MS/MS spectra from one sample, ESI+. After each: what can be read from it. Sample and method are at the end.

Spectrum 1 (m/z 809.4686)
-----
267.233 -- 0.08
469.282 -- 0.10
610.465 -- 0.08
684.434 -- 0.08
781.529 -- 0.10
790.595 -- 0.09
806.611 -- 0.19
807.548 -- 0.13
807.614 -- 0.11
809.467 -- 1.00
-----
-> Tentative composition C41H70NaO14+. A better scan would help confirm this. RT 706 s.

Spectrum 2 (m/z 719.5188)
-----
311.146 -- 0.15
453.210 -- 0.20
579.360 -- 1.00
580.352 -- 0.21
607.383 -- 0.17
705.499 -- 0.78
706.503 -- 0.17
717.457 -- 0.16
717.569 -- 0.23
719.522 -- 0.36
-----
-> Tentative composition C39H76O9P+. A better scan would help confirm this. Some main peaks are unassigned, so the spectrum may be mixed. RT 708 s.

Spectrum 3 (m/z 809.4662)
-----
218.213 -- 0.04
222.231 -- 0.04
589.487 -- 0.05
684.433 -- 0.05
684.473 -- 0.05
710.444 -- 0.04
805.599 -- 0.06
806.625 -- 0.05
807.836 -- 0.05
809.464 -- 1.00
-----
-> Tentative composition C41H70NaO14+. A better scan would help confirm this. RT 708 s.

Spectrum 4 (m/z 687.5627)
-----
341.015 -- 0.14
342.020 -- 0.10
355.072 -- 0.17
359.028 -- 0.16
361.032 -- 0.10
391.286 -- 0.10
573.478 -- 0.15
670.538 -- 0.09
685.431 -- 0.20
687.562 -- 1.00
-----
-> The ion is C40H76N2NaO5+. This ion alone may not settle the call. RT 711 s.

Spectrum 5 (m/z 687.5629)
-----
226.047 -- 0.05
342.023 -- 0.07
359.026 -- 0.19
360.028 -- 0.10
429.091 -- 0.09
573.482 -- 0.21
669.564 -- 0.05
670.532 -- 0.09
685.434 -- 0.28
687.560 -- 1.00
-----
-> Tentative composition C40H76N2NaO5+. This ion alone may not settle the call. RT 712 s.

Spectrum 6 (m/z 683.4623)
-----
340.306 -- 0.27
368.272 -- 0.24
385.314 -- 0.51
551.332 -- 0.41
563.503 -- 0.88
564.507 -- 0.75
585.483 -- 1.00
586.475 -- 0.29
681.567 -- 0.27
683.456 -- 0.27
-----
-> Probably PA 33:1, C36H69O8P, as [M+Na]+. RT 723 s.

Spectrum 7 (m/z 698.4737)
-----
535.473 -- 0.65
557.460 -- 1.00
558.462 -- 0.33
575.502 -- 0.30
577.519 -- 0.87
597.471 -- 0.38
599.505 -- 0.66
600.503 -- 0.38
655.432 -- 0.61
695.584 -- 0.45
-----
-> Tentative composition C38H69NO8P+. RT 723 s.

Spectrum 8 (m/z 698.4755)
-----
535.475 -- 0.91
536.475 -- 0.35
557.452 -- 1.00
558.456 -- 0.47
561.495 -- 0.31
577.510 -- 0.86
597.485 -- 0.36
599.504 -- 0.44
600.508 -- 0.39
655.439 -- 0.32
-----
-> Tentative composition C36H70NNaO8P+. A better scan would help confirm this. RT 724 s.

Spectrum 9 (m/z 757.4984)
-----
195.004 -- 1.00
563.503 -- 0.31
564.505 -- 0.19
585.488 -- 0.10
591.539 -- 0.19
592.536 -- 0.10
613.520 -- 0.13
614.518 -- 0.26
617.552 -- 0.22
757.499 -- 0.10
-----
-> Tentative composition C39H75NaO10P+. A better scan would help confirm this. RT 725 s.

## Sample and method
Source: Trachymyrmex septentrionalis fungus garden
Mass spectrometer: maXis
Method: C18 reversed phase, ESI, maXis Q-TOF
Material: fungus garden
Extract: dichloromethane/methanol
Study: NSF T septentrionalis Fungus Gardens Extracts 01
